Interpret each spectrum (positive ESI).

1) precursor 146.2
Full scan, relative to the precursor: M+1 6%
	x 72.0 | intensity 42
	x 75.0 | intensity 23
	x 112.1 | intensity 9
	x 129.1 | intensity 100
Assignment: Tentative composition C7H20N3+. The call may need more than this one scan. Observed at 43 s. Collision energy 35.

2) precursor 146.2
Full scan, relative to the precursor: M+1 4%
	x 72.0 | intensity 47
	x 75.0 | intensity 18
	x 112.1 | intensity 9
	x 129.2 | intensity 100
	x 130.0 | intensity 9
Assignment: Tentative composition C7H20N3+. The call may need more than this one scan. Observed at 48 s. Collision energy 35.

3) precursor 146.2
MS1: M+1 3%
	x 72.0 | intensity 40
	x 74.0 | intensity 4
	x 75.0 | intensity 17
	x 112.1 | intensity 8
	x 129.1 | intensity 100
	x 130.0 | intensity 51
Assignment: Tentative composition C7H20N3+. The call may need more than this one scan. Observed at 49 s. Collision energy 35.

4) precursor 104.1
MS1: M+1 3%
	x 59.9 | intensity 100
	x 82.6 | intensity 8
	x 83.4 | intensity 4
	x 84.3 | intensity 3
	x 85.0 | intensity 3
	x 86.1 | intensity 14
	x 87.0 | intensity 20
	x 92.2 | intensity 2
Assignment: Tentative composition C5H14NO+. The call may need more than this one scan. Observed at 49 s. Collision energy 35.

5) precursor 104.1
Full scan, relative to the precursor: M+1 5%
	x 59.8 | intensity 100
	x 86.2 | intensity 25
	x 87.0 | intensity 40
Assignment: Tentative composition C5H14NO+. The call may need more than this one scan. Observed at 50 s. Collision energy 35.

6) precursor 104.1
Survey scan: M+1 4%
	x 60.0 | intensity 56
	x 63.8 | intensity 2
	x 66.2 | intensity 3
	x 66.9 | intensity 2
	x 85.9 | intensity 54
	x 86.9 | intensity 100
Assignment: Tentative composition C5H14NO+. The call may need more than this one scan. Observed at 51 s. Collision energy 35.

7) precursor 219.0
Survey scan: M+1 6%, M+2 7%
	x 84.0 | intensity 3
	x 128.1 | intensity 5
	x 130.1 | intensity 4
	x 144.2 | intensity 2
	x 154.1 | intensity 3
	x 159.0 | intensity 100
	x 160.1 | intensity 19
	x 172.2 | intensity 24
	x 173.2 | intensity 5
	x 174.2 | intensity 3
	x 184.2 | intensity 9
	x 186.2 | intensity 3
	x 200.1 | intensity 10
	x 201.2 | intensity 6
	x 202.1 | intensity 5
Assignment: Tentative composition C9H8NaO5+. The call may need more than this one scan. Observed at 58 s. Collision energy 35.

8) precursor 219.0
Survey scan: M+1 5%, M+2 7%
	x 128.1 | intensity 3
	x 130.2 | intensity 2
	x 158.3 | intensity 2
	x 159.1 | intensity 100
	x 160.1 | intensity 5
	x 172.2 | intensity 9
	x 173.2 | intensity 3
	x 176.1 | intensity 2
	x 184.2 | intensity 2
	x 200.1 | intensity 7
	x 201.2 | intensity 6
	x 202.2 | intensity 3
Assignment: Tentative composition C9H8NaO5+. The call may need more than this one scan. Observed at 59 s. Collision energy 35.

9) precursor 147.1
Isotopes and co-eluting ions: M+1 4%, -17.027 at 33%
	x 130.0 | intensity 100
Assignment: Tentative composition C5H11N2O3+. The call may need more than this one scan. Observed at 60 s. Collision energy 35.

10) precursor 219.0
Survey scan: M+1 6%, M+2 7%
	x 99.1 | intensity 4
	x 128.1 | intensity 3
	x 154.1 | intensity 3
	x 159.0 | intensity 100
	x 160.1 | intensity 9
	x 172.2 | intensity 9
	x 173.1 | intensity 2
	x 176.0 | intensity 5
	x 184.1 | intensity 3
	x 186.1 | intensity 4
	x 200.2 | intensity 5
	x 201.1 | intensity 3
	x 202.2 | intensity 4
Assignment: Tentative composition C9H8NaO5+. The call may need more than this one scan. Observed at 61 s. Collision energy 35.

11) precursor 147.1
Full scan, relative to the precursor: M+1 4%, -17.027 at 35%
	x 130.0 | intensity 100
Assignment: Tentative composition C5H11N2O3+. The call may need more than this one scan. Observed at 61 s. Collision energy 35.

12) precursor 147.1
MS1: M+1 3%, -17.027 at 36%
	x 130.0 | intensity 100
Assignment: Tentative composition C5H11N2O3+. The call may need more than this one scan. Observed at 62 s. Collision energy 35.

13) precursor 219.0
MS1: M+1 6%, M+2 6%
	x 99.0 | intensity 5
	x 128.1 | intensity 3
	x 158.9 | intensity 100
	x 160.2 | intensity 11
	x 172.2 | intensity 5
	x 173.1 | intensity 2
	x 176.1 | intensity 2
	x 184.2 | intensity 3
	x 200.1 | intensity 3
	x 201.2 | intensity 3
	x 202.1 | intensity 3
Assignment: Tentative composition C9H8NaO5+. The call may need more than this one scan. Observed at 63 s. Collision energy 35.

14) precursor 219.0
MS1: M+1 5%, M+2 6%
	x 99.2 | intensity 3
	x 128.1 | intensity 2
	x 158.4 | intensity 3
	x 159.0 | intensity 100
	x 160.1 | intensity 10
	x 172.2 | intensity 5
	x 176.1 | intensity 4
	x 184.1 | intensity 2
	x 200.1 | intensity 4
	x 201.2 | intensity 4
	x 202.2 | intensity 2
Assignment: Tentative composition C9H8NaO5+. The call may need more than this one scan. Observed at 64 s. Collision energy 35.

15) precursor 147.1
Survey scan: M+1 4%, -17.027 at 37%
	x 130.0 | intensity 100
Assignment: Tentative composition C5H11N2O3+. The call may need more than this one scan. Observed at 64 s. Collision energy 35.

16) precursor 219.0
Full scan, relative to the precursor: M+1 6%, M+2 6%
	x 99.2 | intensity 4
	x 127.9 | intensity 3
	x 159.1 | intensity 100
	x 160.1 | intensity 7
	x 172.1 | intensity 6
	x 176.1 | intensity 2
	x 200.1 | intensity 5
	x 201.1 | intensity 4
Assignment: Tentative composition C9H8NaO5+. The call may need more than this one scan. Observed at 65 s. Collision energy 35.

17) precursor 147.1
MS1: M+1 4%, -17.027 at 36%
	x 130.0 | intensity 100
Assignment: Tentative composition C5H11N2O3+. The call may need more than this one scan. Observed at 65 s. Collision energy 35.

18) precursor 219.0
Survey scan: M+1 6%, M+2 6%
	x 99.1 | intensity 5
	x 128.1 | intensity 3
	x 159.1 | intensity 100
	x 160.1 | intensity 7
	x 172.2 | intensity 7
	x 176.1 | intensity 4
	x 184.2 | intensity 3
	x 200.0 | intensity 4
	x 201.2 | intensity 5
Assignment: Tentative composition C9H8NaO5+. The call may need more than this one scan. Observed at 66 s. Collision energy 35.

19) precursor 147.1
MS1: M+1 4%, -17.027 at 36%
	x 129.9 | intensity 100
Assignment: Tentative composition C5H11N2O3+. The call may need more than this one scan. Observed at 67 s. Collision energy 35.

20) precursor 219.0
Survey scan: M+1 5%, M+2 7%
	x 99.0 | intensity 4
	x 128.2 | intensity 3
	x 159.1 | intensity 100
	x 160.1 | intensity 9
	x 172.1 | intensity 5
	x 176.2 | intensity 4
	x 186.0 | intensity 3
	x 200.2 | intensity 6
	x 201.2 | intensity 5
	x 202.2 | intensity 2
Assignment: Tentative composition C9H8NaO5+. The call may need more than this one scan. Observed at 67 s. Collision energy 35.

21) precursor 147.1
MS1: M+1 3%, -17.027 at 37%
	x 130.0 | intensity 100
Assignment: Tentative composition C5H11N2O3+. The call may need more than this one scan. Observed at 68 s. Collision energy 35.

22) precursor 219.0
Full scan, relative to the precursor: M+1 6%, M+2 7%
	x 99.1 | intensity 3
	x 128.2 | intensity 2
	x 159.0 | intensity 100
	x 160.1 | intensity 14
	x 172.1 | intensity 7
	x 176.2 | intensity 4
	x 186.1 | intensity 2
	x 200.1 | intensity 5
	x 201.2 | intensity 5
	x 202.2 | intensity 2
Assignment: Tentative composition C9H8NaO5+. The call may need more than this one scan. Observed at 69 s. Collision energy 35.

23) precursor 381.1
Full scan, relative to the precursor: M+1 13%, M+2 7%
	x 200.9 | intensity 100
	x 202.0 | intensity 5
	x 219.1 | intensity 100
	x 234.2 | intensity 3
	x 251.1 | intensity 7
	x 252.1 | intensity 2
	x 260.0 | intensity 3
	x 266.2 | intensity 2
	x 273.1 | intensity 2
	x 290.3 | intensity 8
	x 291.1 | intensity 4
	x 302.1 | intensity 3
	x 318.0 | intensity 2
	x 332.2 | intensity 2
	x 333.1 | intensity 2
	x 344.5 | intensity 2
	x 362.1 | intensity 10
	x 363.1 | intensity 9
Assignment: Tentative composition C15H18NaO10+. The call may need more than this one scan. Observed at 69 s. Collision energy 35.

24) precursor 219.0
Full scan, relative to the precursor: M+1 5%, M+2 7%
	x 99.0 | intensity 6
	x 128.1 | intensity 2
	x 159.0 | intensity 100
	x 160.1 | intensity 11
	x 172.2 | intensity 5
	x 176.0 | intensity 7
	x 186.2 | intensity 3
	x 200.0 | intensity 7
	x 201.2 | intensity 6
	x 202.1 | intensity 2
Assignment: Tentative composition C9H8NaO5+. The call may need more than this one scan. Observed at 69 s. Collision energy 35.

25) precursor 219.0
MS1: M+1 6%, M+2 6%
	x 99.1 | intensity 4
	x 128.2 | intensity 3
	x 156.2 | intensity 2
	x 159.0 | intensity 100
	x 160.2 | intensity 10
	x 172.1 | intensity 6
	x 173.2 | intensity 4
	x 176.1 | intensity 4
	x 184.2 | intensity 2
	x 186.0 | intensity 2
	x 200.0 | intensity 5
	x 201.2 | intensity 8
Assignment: Tentative composition C9H8NaO5+. The call may need more than this one scan. Observed at 70 s. Collision energy 35.

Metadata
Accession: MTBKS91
